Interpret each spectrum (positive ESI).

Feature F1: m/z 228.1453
major (> 25 %): 98.059	141.103	169.097 [C8H13N2O2+]
minor (≤ 25 %): 95.057	96.082	99.054 [C4H7N2O+]	108.069	110.069	111.094	116.072	122.069	124.085	125.959	129.105	131.973	134.070	136.053	137.109	142.107	149.112	166.108 [C7H12N5+]	168.117	170.098	180.076	196.061	209.128	211.117 [C9H15N4O2+]	228.147 [precursor]
Call: C9H18N5O2+; most likely C9H17N5O2 as [M+H]+. No structure assigned. This spectrum alone may not be enough to confirm it. Confidence 0.70. Retention 1.1 min.
Chance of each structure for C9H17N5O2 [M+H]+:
  11% CC1NC(=O)C(CCCNC(=N)N)NC1=O (in silico)
  89% none of these

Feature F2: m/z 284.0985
major (> 25 %): 152.056 [C5H6N5O+ protonated guanine]
minor (≤ 25 %): 110.033	110.072	116.072	123.046	124.076	129.102	135.031 [C7H5NO2+•]	135.065	136.028	136.075 [C8H10NO+]	144.118	147.051	153.040 [C5H5N4O2+]	153.057	154.042	165.056	176.934	178.087	183.018	187.110	201.921	203.938	203.968	210.969	211.119	212.949	221.103
Call: Likely Guanosine, Nc1nc2c(ncn2C2OC(CO)C(O)C2O)c(=O)[nH]1 (C10H13N5O5, [M+H]+). Confidence 0.70. Retention 1.9 min.
Chance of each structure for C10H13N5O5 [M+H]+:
  70% Guanosine, Nc1nc2c(ncn2C2OC(CO)C(O)C2O)c(=O)[nH]1
  30% none of these

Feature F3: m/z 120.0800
major (> 25 %): 103.054 [C8H7+]
minor (≤ 25 %): 95.048	102.047	104.056	117.056	118.063	120.082 [precursor]
Call: The ion is C8H10N+. This scan alone may not settle the call. Confidence 0.94. Retention 2.5 min.

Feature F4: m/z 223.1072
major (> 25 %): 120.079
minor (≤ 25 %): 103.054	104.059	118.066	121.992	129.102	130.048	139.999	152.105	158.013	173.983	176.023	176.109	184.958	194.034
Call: Tentative composition C11H15N2O3+. Retention 2.6 min.

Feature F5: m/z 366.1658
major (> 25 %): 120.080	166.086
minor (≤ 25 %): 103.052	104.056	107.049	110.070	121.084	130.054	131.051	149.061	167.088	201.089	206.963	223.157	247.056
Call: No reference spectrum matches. Formula: undetermined. By mass alone: 166.086 C9H12NO2+, 120.080 C8H10N+. Commonly read as 120.080 (phenylalanine immonium), though other structures fit. Retention 2.7 min.

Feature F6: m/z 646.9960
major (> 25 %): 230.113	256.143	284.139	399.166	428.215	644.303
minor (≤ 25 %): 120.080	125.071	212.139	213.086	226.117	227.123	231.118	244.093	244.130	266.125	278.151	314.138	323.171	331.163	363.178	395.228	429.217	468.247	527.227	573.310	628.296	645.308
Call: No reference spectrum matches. Formula: undetermined. By mass alone: 125.071 C6H9N2O+, 120.080 C8H10N+. Retention 4.3 min.

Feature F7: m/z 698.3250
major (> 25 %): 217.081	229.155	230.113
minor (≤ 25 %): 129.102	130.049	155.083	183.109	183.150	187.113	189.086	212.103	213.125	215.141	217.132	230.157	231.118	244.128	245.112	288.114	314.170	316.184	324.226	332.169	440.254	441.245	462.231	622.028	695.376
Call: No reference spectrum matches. Formula: undetermined. By mass alone: 130.049 C5H8NO3+, 129.102 C6H13N2O+. Retention 4.9 min.

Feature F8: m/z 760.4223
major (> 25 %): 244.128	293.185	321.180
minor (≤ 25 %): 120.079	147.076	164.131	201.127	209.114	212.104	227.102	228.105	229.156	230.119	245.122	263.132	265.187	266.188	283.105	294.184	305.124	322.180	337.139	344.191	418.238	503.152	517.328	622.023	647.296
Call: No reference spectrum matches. Formula: undetermined. By mass alone: 147.076 C5H11N2O3+. Retention 6.5 min.

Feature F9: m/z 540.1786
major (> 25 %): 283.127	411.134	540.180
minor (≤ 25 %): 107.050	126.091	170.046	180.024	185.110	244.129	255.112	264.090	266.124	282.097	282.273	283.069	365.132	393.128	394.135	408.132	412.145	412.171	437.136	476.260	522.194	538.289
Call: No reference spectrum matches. Formula: undetermined. Mass differences fit C5H7NO3 to 411.134. By mass alone: 126.091 C7H12NO+. Retention 8.3 min.

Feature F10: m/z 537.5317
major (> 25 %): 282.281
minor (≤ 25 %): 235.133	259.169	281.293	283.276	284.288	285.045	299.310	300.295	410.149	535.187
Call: Tentative composition C34H69N2O2+. This scan alone may not settle the call. Retention 11.5 min.

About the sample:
Sample origin: Staphylococcus aureus
Acquired on: maXis
Extract: methanol-water (4:1)
Time: day 7
Strain: JE2
Medium: BHI broth, anaerobic
Material: culture supernatant
Treatment: monoculture
Dataset: C.acnes and S.aureus BHI coculture
Tags: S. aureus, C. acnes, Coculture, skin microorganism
